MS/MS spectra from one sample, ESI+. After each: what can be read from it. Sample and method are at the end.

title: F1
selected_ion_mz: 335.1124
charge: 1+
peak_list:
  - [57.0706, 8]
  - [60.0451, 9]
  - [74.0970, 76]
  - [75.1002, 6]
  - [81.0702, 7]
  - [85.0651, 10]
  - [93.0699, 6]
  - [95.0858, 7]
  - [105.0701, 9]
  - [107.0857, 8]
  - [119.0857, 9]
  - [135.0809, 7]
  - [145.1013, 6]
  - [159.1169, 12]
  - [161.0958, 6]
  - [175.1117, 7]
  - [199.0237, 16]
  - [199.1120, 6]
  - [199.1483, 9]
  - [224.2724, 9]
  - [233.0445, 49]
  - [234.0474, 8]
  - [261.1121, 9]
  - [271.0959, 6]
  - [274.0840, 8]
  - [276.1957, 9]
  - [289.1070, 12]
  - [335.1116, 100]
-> Ion formula probably C17H19O7+. Retention time: 147 s.
Peak formulas, by exact mass: m/z 335.1116 precursor; m/z 289.1070 C16H17O5+ (loss of CH2O2); m/z 274.0840 C15H14O5+•; m/z 271.0959 C16H15O4+ (loss of CH2O2 + H2O); m/z 261.1121 C15H17O4+ (loss of C2H2O3); m/z 233.0445 C12H9O5+; m/z 199.1120 C14H15O+; m/z 199.0237 C8H7O6+; m/z 175.1117 C12H15O+; m/z 161.0958 C11H13O+; m/z 135.0809 C9H11O+; m/z 119.0857 C9H11+; m/z 107.0857 C8H11+; m/z 105.0701 C8H9+; m/z 95.0858 C7H11+; m/z 93.0699 C7H9+; m/z 85.0651 C5H9O+; m/z 81.0702 C6H9+; m/z 57.0706 C4H9+

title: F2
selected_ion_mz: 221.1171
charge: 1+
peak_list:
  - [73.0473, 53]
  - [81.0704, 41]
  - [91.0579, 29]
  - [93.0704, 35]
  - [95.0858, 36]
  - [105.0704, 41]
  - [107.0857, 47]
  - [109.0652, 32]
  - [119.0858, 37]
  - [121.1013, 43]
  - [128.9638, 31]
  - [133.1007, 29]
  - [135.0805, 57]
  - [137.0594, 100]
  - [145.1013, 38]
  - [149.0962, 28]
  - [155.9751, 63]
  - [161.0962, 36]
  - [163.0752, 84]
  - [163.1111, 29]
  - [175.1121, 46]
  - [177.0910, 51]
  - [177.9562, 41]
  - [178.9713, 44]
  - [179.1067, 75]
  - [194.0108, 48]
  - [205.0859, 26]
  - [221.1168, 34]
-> Likely formula C13H16O3 ([M+H]+, ion C13H17O3+). Retention time: 141 s.
Peak formulas, by exact mass: m/z 221.1168 precursor; m/z 205.0859 C12H13O3+ (loss of CH4); m/z 179.1067 C11H15O2+ (loss of C2H2O); m/z 177.0910 C11H13O2+ (loss of C2H4O); m/z 175.1121 C12H15O+ (loss of CH2O2); m/z 163.1111 C11H15O+ (loss of C2H2O2); m/z 163.0752 C10H11O2+ (loss of C3H6O); m/z 161.0962 C11H13O+ (loss of C2H4O2); m/z 137.0594 C8H9O2+ (loss of C5H8O); m/z 135.0805 C9H11O+ (loss of C4H6O2); m/z 119.0858 C9H11+; m/z 109.0652 C7H9O+; m/z 107.0857 C8H11+; m/z 105.0704 C8H9+; m/z 95.0858 C7H11+; m/z 93.0704 C7H9+; m/z 81.0704 C6H9+

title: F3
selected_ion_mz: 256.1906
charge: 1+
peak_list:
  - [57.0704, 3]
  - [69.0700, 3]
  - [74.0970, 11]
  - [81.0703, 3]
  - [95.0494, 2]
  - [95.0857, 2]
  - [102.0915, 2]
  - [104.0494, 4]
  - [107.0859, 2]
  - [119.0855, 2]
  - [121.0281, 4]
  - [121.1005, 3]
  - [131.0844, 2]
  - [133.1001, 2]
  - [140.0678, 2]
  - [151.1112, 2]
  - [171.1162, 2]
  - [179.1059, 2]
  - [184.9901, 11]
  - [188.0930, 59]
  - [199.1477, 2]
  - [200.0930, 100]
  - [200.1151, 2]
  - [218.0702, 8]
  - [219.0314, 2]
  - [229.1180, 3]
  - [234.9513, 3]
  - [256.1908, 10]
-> The ion is C14H26NO3+. A better scan would help confirm this. Some main peaks are unassigned, so the spectrum may be mixed. Retention time: 127 s.

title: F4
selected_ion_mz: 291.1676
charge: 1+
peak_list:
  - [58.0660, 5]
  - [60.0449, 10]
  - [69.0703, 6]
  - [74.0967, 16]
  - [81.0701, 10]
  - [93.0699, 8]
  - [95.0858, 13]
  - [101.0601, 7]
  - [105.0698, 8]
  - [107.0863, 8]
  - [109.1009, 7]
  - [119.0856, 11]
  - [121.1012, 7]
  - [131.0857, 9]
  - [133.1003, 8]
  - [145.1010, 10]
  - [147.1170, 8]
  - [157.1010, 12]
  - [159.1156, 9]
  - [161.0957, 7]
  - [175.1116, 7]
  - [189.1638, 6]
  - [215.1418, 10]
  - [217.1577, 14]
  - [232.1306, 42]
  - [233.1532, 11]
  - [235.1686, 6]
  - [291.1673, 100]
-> By mass alone: 119.0856 C9H11+, 109.1009 C8H13+, 105.0698 C8H9+, 101.0601 C5H9O2+, 95.0858 C7H11+, 93.0699 C7H9+, 81.0701 C6H9+, 74.0967 C4H12N+, 69.0703 C5H9+, 60.0449 C2H6NO+. Retention time: 130 s.

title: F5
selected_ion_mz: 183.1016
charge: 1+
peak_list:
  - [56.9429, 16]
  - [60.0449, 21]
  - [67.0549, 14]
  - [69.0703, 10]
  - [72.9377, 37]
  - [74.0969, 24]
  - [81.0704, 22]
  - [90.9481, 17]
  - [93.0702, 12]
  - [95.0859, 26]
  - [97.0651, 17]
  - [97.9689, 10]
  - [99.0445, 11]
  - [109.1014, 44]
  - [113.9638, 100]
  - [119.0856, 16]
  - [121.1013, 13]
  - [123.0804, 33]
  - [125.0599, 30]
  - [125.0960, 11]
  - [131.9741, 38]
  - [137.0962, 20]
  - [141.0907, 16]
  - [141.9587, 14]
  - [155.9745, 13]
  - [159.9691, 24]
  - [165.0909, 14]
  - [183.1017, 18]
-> Likely formula C10H14O3 ([M+H]+, ion C10H15O3+). Retention time: 139 s.

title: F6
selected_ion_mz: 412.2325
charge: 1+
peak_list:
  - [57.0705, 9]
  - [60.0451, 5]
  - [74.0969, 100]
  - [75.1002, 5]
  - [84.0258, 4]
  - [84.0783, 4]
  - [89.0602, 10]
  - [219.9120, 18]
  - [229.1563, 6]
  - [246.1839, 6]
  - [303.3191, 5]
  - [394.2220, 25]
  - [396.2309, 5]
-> Ion formula probably C21H34NO7+. Retention time: 126 s.
Peak formulas, by exact mass: m/z 394.2220 C21H32NO6+ (loss of H2O); m/z 89.0602 C4H9O2+; m/z 74.0969 C4H12N+; m/z 60.0451 C2H6NO+; m/z 57.0705 C4H9+

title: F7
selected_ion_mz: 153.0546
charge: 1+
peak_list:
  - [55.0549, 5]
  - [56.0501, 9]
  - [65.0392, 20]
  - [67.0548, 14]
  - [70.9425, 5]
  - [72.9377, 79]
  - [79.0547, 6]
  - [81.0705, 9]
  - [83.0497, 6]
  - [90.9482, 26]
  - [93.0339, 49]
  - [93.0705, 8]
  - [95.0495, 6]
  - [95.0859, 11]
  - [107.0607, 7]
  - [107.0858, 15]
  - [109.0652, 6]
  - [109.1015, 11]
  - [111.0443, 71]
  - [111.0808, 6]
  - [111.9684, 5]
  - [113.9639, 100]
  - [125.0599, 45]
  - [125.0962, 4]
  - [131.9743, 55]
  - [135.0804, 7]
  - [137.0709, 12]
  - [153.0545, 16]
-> The ion is C8H9O3+. Some main peaks are unassigned, so the spectrum may be mixed. Retention time: 139 s.

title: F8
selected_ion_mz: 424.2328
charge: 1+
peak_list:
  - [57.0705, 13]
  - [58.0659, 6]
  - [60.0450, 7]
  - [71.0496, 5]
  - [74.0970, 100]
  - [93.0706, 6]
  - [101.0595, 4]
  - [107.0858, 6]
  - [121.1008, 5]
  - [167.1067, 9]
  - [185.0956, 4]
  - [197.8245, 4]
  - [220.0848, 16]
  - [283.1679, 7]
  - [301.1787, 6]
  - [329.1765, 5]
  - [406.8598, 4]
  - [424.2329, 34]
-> Ion formula probably C22H34NO7+. This ion alone may not settle the call. Retention time: 146 s.
Peak formulas, by exact mass: m/z 424.2329 precursor; m/z 185.0956 C13H13O+; m/z 167.1067 C10H15O2+; m/z 107.0858 C8H11+; m/z 101.0595 C5H9O2+; m/z 93.0706 C7H9+; m/z 74.0970 C4H12N+; m/z 71.0496 C4H7O+; m/z 60.0450 C2H6NO+; m/z 58.0659 C3H8N+; m/z 57.0705 C4H9+

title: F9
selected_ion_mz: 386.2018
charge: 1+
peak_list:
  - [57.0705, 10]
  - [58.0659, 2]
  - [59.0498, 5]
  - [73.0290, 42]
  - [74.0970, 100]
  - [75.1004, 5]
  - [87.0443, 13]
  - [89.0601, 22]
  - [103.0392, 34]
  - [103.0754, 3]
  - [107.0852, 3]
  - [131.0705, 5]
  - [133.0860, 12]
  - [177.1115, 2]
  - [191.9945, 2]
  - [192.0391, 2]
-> Tentative formulas, best first: C15H32NO10+ (score 0.89, explains 74%). Assuming C15H32NO10+: fragment formulas: 131.0705 C6H11O3+, 103.0392 C4H7O3+, 89.0601 C4H9O2+, 87.0443 C4H7O2+, 73.0290 C3H5O2+, 59.0498 C3H7O+, 57.0705 C4H9+. Retention time: 138 s.

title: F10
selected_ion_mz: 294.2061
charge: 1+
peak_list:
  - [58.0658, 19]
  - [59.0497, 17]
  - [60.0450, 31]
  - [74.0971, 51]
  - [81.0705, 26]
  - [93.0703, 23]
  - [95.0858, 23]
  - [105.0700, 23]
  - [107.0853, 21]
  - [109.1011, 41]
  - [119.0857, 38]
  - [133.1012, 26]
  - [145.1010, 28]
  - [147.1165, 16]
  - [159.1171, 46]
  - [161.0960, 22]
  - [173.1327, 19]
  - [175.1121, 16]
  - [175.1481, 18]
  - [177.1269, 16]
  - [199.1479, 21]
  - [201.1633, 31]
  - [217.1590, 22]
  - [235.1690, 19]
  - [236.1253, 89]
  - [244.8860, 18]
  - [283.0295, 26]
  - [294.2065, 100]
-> The ion is C17H28NO3+. Retention time: 138 s.
Peak formulas, by exact mass: m/z 294.2065 precursor; m/z 235.1690 C15H23O2+ (loss of C2H5NO); m/z 217.1590 C15H21O+ (loss of C2H7NO2); m/z 201.1633 C15H21+ (loss of C2H7NO3); m/z 199.1479 C15H19+ (loss of C2H9NO3); m/z 177.1269 C12H17O+; m/z 175.1481 C13H19+; m/z 175.1121 C12H15O+; m/z 161.0960 C11H13O+; m/z 119.0857 C9H11+; m/z 109.1011 C8H13+; m/z 107.0853 C8H11+; m/z 105.0700 C8H9+; m/z 95.0858 C7H11+; m/z 93.0703 C7H9+; m/z 81.0705 C6H9+; m/z 59.0497 C3H7O+

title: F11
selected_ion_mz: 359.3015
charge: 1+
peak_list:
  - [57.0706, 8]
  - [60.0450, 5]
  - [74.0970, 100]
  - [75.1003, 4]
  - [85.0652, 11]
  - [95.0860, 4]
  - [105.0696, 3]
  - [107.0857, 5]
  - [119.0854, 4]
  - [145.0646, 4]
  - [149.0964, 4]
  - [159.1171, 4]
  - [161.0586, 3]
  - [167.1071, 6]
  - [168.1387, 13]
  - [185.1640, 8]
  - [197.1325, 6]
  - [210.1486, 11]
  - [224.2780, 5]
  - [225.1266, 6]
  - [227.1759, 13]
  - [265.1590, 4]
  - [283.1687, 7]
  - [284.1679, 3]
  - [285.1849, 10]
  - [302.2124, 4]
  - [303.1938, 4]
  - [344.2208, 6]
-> By mass alone: 168.1387 C10H18NO+, 107.0857 C8H11+, 85.0652 C5H9O+, 74.0970 C4H12N+. Tentative formulas, best first: C18H39N4O3+ (score 0.12, explains 60%). Retention time: 147 s.

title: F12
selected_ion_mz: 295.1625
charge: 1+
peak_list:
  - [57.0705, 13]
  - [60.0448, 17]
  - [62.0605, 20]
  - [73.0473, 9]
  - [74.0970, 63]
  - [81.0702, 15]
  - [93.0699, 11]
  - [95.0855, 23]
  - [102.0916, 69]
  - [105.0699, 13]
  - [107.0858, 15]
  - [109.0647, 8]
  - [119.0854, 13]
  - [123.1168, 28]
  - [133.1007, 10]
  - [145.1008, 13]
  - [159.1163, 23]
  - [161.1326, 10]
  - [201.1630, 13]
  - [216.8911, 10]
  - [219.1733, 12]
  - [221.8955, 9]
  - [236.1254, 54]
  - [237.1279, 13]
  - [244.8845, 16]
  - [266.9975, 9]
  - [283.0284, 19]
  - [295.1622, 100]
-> Ion formula probably C13H24N2NaO4+. This ion alone may not settle the call. Retention time: 128 s.
Peak formulas, by exact mass: m/z 295.1622 precursor; m/z 236.1254 C11H19NNaO3+ (loss of C2H5NO); m/z 161.1326 C12H17+; m/z 119.0854 C9H11+; m/z 109.0647 C7H9O+; m/z 107.0858 C8H11+; m/z 105.0699 C8H9+; m/z 102.0916 C5H12NO+; m/z 95.0855 C7H11+; m/z 93.0699 C7H9+; m/z 81.0702 C6H9+; m/z 74.0970 C4H12N+; m/z 62.0605 C2H8NO+; m/z 60.0448 C2H6NO+; m/z 57.0705 C4H9+

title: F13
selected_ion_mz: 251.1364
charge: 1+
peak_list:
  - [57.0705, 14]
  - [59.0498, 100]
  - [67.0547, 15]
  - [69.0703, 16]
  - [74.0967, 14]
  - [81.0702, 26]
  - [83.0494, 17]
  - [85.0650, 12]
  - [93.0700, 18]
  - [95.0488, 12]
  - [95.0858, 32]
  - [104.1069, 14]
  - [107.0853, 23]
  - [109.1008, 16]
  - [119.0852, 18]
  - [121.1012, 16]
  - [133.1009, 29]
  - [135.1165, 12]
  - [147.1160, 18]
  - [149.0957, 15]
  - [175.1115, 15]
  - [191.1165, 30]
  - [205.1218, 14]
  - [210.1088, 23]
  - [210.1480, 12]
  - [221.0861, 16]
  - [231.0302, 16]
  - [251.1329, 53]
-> Precursor loses C2H4O2 to 191.1165. By mass alone: 107.0853 C8H11+, 104.1069 C5H14NO+, 95.0858 C7H11+, 95.0488 C6H7O+, 93.0700 C7H9+, 85.0650 C5H9O+, 83.0494 C5H7O+, 81.0702 C6H9+, 74.0967 C4H12N+, 69.0703 C5H9+, 67.0547 C5H7+. Retention time: 134 s.

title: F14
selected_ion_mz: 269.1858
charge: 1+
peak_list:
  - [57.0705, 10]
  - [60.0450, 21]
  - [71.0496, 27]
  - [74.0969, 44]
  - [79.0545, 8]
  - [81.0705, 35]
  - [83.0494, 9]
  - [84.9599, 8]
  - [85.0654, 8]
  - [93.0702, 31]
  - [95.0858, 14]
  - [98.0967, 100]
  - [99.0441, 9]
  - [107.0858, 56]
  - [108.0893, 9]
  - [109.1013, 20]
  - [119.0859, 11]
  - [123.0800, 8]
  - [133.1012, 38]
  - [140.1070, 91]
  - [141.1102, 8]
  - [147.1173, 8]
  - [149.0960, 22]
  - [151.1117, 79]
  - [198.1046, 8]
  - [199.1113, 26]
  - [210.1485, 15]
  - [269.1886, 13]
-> Ion formula probably C14H25N2O3+. This ion alone may not settle the call. Retention time: 131 s.
Peak formulas, by exact mass: m/z 269.1886 precursor; m/z 210.1485 C12H20NO2+ (loss of C2H5NO); m/z 151.1117 C10H15O+; m/z 140.1070 C8H14NO+; m/z 123.0800 C8H11O+; m/z 119.0859 C9H11+; m/z 109.1013 C8H13+; m/z 107.0858 C8H11+; m/z 99.0441 C5H7O2+; m/z 98.0967 C6H12N+; m/z 95.0858 C7H11+; m/z 93.0702 C7H9+; m/z 85.0654 C5H9O+; m/z 83.0494 C5H7O+; m/z 81.0705 C6H9+; m/z 79.0545 C6H7+; m/z 74.0969 C4H12N+; m/z 71.0496 C4H7O+; m/z 60.0450 C2H6NO+; m/z 57.0705 C4H9+

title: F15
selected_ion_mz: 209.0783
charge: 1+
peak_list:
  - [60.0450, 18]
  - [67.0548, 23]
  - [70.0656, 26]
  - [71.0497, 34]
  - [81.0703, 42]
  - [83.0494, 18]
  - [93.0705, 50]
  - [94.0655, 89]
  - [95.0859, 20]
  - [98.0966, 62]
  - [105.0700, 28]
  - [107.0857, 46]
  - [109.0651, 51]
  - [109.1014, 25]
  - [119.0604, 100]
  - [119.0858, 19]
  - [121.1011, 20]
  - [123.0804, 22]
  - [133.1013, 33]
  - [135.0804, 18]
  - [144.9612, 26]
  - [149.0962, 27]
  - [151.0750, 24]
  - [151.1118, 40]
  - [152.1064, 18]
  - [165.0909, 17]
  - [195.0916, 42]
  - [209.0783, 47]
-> By mass alone: 123.0804 C8H11O+, 119.0604 C7H7N2+, 109.1014 C8H13+, 109.0651 C7H9O+, 107.0857 C8H11+, 95.0859 C7H11+, 93.0705 C7H9+, 83.0494 C5H7O+, 81.0703 C6H9+, 71.0497 C4H7O+, 70.0656 C4H8N+, 60.0450 C2H6NO+. Commonly read as 70.0656 (proline immonium), though other structures fit. Retention time: 128 s.

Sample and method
Source given for the study: environmental samples
MS platform: Q Exactive HF
Preparation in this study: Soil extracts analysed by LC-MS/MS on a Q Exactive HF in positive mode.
Study design: Non-targeted LC-MS/MS profiling of the soil metabolome from a forest, sampled. The runs are soil samples with blanks and pooled QC; no treatment groups are defined.
Setting: forest
Material: forest soil
Method: positive mode LC-MS/MS, Q Exactive HF
Dataset: Tuebingen Forest Soil Meta-Metabolome
